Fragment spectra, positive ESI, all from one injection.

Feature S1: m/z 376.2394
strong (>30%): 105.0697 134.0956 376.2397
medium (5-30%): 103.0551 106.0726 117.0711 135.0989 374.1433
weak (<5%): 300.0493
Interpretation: Fragments with one fitting formula: 105.0697 C8H9+, 103.0551 C8H7+. No confident formula. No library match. RT = 4.2 min

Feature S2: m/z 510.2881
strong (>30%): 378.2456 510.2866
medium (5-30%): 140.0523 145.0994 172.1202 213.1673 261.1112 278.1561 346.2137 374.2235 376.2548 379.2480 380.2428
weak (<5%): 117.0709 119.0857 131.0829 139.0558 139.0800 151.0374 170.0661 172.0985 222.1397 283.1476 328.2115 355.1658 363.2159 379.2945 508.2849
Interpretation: Precursor loses C5H8O4 to 378.2456. Fragments with one fitting formula: 119.0857 C9H11+, 117.0709 C9H9+. No confident formula. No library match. RT = 3.1 min

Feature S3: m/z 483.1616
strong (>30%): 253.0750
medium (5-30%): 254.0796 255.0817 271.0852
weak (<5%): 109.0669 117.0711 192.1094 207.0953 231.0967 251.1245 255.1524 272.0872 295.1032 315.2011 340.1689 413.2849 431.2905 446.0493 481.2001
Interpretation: The ion is C28H30NaO2P2+. This ion alone may not settle the call. RT = 3.0 min

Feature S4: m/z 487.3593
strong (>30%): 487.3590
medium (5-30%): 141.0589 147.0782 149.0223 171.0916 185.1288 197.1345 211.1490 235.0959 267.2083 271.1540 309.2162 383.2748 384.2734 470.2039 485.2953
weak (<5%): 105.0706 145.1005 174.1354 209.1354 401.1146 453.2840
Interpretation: Fragments with one fitting formula: 145.1005 C11H13+, 105.0706 C8H9+. No confident formula. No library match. RT = 6.7 min

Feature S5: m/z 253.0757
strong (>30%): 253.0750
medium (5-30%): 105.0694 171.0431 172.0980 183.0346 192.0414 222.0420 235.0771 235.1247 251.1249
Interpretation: The ion is C14H15NaOP+. This ion alone may not settle the call. RT = 3.0 min

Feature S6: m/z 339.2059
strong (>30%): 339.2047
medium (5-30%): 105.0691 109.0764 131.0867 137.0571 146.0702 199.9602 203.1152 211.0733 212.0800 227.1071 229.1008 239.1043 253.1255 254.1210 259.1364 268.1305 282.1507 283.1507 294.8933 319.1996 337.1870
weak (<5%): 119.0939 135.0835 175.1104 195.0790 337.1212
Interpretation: Precursor loses HF to 319.1996. Fragments with one fitting formula: 109.0764 C6H9N2+. No confident formula. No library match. RT = 2.9 min

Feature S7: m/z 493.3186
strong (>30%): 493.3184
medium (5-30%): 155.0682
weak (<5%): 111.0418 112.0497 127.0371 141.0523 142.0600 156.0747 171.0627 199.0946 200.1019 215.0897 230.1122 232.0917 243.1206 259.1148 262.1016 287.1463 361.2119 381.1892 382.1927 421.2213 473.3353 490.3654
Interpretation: Fragments with one fitting formula: 142.0600 C5H8N3O2+, 112.0497 C4H6N3O+. No confident formula. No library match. RT = 5.5 min

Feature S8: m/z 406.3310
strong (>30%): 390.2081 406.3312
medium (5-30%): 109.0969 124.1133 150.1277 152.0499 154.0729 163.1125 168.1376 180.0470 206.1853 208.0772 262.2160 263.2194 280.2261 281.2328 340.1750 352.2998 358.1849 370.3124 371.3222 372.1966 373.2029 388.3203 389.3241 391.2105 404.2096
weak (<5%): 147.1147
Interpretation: Best ion formula, uncertain: C25H44NO3+. RT = 3.2 min

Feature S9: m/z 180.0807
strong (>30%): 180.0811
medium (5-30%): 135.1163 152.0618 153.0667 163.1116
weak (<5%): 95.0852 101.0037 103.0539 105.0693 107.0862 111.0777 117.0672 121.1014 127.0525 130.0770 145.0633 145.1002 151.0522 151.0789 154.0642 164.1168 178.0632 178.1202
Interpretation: The ion is C13H10N+. RT = 3.2 min

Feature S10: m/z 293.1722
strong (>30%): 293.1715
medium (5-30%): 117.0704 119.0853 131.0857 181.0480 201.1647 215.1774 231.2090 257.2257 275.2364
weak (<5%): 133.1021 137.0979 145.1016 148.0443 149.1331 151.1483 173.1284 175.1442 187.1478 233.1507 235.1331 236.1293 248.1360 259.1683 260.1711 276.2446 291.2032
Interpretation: Precursor loses C2H4O2 to 233.1507. Fragments with one fitting formula: 151.1483 C11H19+, 149.1331 C11H17+. No confident formula. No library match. RT = 6.7 min

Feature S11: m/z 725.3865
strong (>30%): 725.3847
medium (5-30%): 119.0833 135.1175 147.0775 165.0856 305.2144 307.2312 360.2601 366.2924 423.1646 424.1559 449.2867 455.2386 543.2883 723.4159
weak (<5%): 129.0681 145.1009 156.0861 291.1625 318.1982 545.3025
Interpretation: Fragments with one fitting formula: 145.1009 C11H13+, 135.1175 C10H15+. No confident formula. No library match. RT = 6.8 min

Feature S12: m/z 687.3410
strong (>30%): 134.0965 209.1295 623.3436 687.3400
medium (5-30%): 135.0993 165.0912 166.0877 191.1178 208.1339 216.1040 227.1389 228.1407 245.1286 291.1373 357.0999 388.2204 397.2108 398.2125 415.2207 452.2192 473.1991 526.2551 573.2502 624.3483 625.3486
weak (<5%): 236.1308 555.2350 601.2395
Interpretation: Best ion formula, uncertain: C35H51N4O8S+. Confidence 0.79. RT = 3.2 min.
Peak formulas, by exact mass: 687.3400 = precursor | 473.1991 = C26H33O6S+ | 245.1286 = C14H17N2O2+ | 236.1308 = C10H22NO3S+ | 228.1407 = C12H22NOS+ | 227.1389 = C11H19N2O3+ | 209.1295 = C11H17N2O2+ | 208.1339 = C12H18NO2+ | 191.1178 = C11H15N2O+ | 165.0912 = C10H13O2+ | 134.0965 = C9H12N+

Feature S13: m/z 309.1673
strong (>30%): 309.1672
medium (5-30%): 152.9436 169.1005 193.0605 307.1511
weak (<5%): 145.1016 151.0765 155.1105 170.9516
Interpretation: Best ion formula, uncertain: C15H26NaO5+. RT = 3.8 min

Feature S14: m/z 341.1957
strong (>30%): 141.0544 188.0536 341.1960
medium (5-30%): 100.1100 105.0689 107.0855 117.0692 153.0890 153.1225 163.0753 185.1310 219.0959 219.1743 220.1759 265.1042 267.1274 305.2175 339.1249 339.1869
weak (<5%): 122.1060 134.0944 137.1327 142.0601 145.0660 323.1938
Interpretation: Fragments with one fitting formula: 137.1327 C10H17+, 117.0692 C9H9+, 107.0855 C8H11+. No confident formula. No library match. RT = 3.6 min

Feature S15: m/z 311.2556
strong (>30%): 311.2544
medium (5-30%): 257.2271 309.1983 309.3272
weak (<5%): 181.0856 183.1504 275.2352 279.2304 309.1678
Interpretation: Best ion formula, uncertain: C17H36NaO3+. Possibly formed in the source. RT = 7.0 min

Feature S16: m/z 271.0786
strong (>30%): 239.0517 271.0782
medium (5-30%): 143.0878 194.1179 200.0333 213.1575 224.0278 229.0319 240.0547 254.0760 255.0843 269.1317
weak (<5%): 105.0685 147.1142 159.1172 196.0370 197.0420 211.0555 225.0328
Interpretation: Precursor loses CH4O to 239.0517. Tentative formulas, best first: C16H15O2S+, score 0.51; C10H16NaO7+, score 0.25. The first would be C16H14O2S as [M+H]+. Assuming C16H15O2S+: assigned ions: 239.0517 C15H11OS+, 229.0319 C13H9O2S+. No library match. RT = 3.8 min

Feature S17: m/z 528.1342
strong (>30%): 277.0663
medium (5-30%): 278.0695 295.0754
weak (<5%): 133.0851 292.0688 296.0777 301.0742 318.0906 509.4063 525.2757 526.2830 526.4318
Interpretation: No confident formula. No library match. RT = 6.5 min

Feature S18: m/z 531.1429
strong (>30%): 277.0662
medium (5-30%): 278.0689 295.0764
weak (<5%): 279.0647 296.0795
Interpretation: [2M+Na]+ of C16H14OS, probably 2-Isopropylthioxanthone, CC(C)c1ccc2sc3ccccc3c(=O)c2c1. Class: Benzothiophenes. This ion alone may not settle the call. Confidence 0.75. RT = 6.5 min

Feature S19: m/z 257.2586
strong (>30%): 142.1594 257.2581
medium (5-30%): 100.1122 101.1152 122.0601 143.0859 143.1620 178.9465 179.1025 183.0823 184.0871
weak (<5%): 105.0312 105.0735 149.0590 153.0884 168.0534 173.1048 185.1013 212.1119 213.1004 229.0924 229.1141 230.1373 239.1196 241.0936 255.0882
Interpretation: Best ion formula, uncertain: C15H33N2O+. Confidence 0.57. RT = 2.9 min.
Peak formulas, by exact mass: 257.2581 = precursor | 142.1594 = C9H20N+ | 100.1122 = C6H14N+

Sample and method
Source: Cyanobacteria
Acquired on: maXis
Study: Cyanobacteria Plate 32 33 34
Tags: cyanobacterial extracts
